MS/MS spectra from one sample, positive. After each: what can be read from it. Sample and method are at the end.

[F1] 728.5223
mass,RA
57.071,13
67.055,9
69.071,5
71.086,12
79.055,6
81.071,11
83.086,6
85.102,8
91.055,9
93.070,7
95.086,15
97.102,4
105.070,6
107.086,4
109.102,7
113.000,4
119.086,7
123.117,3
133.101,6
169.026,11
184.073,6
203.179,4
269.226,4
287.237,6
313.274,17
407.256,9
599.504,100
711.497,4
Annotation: Best ion formula, uncertain: C40H75NO8P+. Observed at 1016 s.

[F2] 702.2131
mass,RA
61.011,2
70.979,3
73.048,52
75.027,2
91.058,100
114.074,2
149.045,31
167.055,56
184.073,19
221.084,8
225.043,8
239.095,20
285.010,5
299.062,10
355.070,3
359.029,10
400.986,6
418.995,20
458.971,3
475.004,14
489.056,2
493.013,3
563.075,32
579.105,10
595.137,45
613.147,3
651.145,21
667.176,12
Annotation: Likely siloxane background ion. A better scan would help confirm this. Observed at 1017 s.

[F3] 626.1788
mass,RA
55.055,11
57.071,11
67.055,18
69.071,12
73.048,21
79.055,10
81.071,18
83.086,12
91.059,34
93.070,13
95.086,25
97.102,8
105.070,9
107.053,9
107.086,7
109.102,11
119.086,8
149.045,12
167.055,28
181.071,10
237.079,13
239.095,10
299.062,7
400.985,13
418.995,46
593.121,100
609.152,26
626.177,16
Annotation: By mass alone: 109.102 C8H13+, 95.086 C7H11+, 93.070 C7H9+, 83.086 C6H11+, 81.071 C6H9+, 69.071 C5H9+, 67.055 C5H7+, 57.071 C4H9+. No formula scored well. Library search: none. Observed at 1017 s.

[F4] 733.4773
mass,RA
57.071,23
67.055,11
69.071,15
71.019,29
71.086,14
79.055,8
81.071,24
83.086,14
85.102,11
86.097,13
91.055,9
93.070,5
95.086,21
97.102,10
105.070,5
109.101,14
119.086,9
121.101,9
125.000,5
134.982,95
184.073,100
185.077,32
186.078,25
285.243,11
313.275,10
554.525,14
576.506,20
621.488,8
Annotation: By mass alone: 109.101 C8H13+, 95.086 C7H11+, 86.097 C5H12N+, 83.086 C6H11+, 81.071 C6H9+, 71.086 C5H11+, 69.071 C5H9+, 57.071 C4H9+. No formula scored well. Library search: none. Observed at 1017 s.

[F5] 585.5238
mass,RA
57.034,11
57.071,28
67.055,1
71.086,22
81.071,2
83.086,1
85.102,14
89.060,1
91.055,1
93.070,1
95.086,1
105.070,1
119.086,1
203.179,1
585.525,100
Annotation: By mass alone: 85.102 C6H13+, 81.071 C6H9+, 71.086 C5H11+, 57.034 C3H5O+. No formula scored well. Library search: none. Observed at 1017 s.

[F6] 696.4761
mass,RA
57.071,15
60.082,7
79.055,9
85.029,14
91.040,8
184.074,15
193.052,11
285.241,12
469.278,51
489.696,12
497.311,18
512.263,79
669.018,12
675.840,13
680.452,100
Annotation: By mass alone: 91.040 C3H7O3+, 79.055 C6H7+, 57.071 C4H9+. No formula scored well. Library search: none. Observed at 1017 s.

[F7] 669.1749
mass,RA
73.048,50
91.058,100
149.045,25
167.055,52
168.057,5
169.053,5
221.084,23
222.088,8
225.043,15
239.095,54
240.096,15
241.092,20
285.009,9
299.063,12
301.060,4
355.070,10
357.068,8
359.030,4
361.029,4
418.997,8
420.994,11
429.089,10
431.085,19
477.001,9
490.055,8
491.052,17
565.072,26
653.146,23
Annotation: Candidate ion formulas, none certain: C32H33N2O12S+ (87% of fragment height). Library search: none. Observed at 1017 s.

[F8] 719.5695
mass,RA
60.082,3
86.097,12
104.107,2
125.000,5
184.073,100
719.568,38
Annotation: Ion C39H80N2O7P+, likely [M+H]+ of C39H79N2O7P; structure open. Observed at 1018 s.

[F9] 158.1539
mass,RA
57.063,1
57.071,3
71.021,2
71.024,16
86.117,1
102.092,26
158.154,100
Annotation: Neutral losses: C4H8 to 102.092. By mass alone: 102.092 C5H12NO+, 57.071 C4H9+. No formula scored well. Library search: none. Observed at 1018 s.

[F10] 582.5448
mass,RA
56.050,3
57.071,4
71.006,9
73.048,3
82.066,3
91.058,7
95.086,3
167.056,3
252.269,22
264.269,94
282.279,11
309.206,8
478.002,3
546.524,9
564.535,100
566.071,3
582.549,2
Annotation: Assigned ions: 546.524 C36H68NO2+, 264.269 C18H34N+, 252.269 C17H34N+, 57.071 C4H9+. The ion is C36H72NO4+. Observed at 1018 s.

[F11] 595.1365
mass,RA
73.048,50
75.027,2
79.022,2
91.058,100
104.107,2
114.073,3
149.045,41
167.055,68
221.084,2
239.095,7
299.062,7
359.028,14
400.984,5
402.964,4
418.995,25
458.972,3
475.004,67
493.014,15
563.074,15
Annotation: Likely siloxane background ion. Observed at 1018 s.

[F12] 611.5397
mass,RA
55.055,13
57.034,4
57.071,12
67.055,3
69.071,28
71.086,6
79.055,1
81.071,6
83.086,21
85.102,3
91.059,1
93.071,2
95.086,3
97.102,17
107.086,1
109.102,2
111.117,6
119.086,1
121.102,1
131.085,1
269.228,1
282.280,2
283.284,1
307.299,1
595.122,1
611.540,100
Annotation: Candidate ion formulas, none certain: C41H71O3+ (84% of fragment height). If right, neutral C41H70O3, [M+H]+. If C41H71O3+: assigned ions: 97.102 C7H13+, 83.086 C6H11+, 69.071 C5H9+. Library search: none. Observed at 1019 s.

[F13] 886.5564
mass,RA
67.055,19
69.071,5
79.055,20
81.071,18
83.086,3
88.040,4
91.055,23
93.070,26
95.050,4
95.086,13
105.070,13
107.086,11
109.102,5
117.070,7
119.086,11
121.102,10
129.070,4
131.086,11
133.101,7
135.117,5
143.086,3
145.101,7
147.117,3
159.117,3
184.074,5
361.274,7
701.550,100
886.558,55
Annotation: Best ion formula, uncertain: C48H82NNaO10P+. This ion alone may not settle the call. Observed at 1019 s.

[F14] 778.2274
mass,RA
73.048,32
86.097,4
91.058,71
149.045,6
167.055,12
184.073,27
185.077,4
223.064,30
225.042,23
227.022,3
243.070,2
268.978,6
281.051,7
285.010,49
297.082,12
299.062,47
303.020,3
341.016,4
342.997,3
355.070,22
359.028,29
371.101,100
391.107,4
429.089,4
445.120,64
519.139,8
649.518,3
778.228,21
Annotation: Likely siloxane background ion. Observed at 1020 s.

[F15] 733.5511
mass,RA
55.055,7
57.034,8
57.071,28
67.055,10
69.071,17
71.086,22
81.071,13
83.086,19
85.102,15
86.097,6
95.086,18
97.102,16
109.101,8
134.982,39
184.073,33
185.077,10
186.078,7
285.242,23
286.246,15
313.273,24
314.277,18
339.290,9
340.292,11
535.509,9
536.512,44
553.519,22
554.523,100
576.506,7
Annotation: By mass alone: 97.102 C7H13+, 95.086 C7H11+, 85.102 C6H13+, 83.086 C6H11+, 81.071 C6H9+, 71.086 C5H11+, 69.071 C5H9+, 67.055 C5H7+. No formula scored well. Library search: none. Observed at 1020 s.

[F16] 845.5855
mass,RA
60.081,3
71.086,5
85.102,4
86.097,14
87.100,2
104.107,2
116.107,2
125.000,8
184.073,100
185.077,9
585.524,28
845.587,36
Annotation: By mass alone: 86.097 C5H12N+, 71.086 C5H11+. No formula scored well. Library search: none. Observed at 1021 s.

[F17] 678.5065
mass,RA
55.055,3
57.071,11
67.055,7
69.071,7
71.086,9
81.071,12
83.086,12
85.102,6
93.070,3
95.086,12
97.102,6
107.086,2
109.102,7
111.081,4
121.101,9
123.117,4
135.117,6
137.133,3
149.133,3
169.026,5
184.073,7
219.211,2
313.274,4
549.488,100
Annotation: Fragment formulas: 549.488 C35H65O4+, 95.086 C7H11+, 83.086 C6H11+. [M+NH4]+ of C36H69O8P; a weak lead is CCCCCCC=CCCCCCCCC(=O)OC(COC(=O)CCCCCCCCCCCCCCC)COP(=O)(O)OC or something close to it. Class: Glycerophospholipids. Observed at 1021 s.
Possible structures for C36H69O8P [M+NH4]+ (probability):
- CCCCCCC=CCCCCCCCC(=O)OC(COC(=O)CCCCCCCCCCCCCCC)COP(=O)(O)OC 66%
- something else 34%

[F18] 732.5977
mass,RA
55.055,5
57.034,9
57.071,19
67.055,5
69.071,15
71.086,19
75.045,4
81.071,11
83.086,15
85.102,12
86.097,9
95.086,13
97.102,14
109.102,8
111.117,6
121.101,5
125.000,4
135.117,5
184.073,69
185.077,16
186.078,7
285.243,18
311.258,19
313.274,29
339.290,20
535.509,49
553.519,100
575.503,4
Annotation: By mass alone: 97.102 C7H13+, 95.086 C7H11+, 85.102 C6H13+, 83.086 C6H11+, 81.071 C6H9+, 71.086 C5H11+, 69.071 C5H9+, 57.071 C4H9+. No formula scored well. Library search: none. Observed at 1021 s.

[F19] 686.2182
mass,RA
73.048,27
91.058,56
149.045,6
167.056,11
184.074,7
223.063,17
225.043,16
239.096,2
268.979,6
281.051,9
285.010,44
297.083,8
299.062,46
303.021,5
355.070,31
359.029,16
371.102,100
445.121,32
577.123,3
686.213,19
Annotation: Likely siloxane background ion. Observed at 1022 s.

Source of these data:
Organism: Mus musculus
MS platform: Q Exactive
Material: whole brain
Method: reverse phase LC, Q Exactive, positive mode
Genotype: wild type
Extract: chloroform lipid extract, 3x diluted
Data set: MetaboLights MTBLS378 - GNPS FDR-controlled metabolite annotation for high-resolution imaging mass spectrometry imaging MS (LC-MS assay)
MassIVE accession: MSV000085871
